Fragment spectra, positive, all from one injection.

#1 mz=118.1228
42.034:4 44.050:91[C2H6N+ (C4H10O lost)] 45.034:47[C2H5O+ (C4H11N lost)] 46.065:15[C2H8N+ (C4H8O lost)] 55.934:4 58.065:77[C3H8N+ (C3H8O lost)] 59.073:100 70.066:5 71.930:6 72.081:87[C4H10N+ (C2H6O lost)] 72.937:5 74.097:21[C4H12N+ (C2H4O lost)] 76.933:2 100.112:50[C6H14N+ (H2O lost)] 118.122:33[C6H16NO+ (precursor)]
[M+H]+ of C6H15NO, probably N,N-Diethylethanolamine, CCN(CC)CCO. Likely class: Organonitrogen compounds. Confidence 0.80.
Ranked candidates for C6H15NO [M+H]+: N,N-Diethylethanolamine, CCN(CC)CCO (80%); none of these (20%)

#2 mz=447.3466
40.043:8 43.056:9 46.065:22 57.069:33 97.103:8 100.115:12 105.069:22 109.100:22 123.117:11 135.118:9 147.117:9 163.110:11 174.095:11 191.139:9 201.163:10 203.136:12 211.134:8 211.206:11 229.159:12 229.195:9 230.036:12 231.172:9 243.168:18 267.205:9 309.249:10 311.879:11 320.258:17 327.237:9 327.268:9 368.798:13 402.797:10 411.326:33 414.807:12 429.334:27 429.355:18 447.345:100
Ion formula C28H47O4+; adduct and structure open.

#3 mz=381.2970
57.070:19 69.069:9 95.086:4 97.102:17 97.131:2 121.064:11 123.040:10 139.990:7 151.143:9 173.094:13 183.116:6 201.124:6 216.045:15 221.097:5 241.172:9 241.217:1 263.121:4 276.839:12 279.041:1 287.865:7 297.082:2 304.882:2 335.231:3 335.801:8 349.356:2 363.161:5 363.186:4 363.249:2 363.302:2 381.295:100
Small ions: 97.102 C7H13+, 95.086 C7H11+, 69.069 C5H9+, 57.070 C4H9+.

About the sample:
Species: Homo sapiens
MS platform: 6545 Q-TOF LC/MS
Study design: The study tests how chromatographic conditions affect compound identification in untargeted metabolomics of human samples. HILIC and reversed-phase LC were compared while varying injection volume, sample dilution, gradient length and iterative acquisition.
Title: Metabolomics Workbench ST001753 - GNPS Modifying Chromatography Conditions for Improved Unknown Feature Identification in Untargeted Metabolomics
